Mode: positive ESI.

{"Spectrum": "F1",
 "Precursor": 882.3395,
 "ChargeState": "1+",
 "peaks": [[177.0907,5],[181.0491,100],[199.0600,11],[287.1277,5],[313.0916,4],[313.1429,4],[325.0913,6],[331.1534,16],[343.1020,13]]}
Best ion formula, uncertain: C41H56NO20+. Observed at 281 s.
Fragment ions: 177.0907 C11H13O2+; 181.0491 C9H9O4+; 199.0600 C9H11O5+; 287.1277 C17H19O4+; 313.0916 C14H17O8+; 313.1429 C19H21O4+; 325.0913 C15H17O8+; 331.1534 C19H23O5+; 343.1020 C15H19O9+

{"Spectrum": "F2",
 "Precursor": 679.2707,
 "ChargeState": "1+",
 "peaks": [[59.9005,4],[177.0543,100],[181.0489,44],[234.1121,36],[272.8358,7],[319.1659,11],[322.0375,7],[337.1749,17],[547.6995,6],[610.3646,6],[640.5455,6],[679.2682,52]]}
Formula candidates: C32H43N2O14+, score 0.17. Observed at 237 s.

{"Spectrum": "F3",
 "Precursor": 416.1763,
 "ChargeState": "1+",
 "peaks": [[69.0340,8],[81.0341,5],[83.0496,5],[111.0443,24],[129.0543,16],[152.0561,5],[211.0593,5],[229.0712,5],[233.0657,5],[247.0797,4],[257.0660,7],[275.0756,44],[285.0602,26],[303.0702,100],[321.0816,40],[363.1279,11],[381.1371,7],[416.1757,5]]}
Fragments with one fitting formula: 111.0443 C6H7O2+, 83.0496 C5H7O+, 69.0340 C4H5O+. Observed at 137 s.

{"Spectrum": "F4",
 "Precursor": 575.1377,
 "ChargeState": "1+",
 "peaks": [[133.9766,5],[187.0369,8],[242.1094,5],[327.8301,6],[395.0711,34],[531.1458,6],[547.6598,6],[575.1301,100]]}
Precursor loses CO2 to 531.1458. Formula candidates: C20H32O17P+, score 0.10. Observed at 255 s.

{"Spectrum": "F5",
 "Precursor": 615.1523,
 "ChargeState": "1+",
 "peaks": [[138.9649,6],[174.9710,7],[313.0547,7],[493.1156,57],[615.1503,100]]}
Best ion formula, uncertain: C24H32NaO17+. Observed at 208 s.
Fragment ions: 174.9710 CH3O10+; 313.0547 C13H13O9+; 615.1503 precursor

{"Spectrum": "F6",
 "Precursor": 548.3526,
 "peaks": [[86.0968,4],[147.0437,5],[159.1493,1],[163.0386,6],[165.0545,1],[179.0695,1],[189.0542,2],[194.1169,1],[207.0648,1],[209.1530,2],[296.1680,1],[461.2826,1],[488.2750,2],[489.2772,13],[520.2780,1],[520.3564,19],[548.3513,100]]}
Precursor loses CO to 520.3564, C3H9N to 489.2772. Fragments with one fitting formula: 159.1493 C8H19N2O+, 86.0968 C5H12N+. Often a marker: 86.0968 (leucine or isoleucine immonium); isomers are possible. Observed at 285 s.

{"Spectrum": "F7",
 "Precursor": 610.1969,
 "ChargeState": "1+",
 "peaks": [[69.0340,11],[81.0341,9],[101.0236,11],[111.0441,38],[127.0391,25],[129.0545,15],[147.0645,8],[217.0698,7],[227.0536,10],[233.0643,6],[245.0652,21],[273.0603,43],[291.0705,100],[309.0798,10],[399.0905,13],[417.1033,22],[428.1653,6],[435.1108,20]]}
Likely formula C24H32O17 ([M+NH4]+, ion C24H36NO17+). Observed at 207 s.
Fragment ions: 69.0340 C4H5O+; 81.0341 C5H5O+; 101.0236 C4H5O3+; 111.0441 C6H7O2+; 127.0391 C6H7O3+; 129.0545 C6H9O3+; 147.0645 C6H11O4+; 217.0698 C9H13O6+; 227.0536 C10H11O6+; 233.0643 C9H13O7+; 245.0652 C10H13O7+; 273.0603 C11H13O8+; 291.0705 C11H15O9+; 309.0798 C11H17O10+; 399.0905 C17H19O11+; 417.1033 C17H21O12+; 435.1108 C17H23O13+

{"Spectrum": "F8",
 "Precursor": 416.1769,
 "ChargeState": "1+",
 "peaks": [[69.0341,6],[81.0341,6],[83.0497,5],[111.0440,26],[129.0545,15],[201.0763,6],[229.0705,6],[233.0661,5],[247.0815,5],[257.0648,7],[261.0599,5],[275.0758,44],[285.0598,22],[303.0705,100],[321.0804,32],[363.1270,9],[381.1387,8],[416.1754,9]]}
Fragments with one fitting formula: 129.0545 C6H9O3+, 111.0440 C6H7O2+, 83.0497 C5H7O+, 81.0341 C5H5O+, 69.0341 C4H5O+. Observed at 116 s.

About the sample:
Species: Gardenia jasminoides
Instrument: Orbitrap Fusion
Setting: botanical garden, adult live plants
Material: stem
Study: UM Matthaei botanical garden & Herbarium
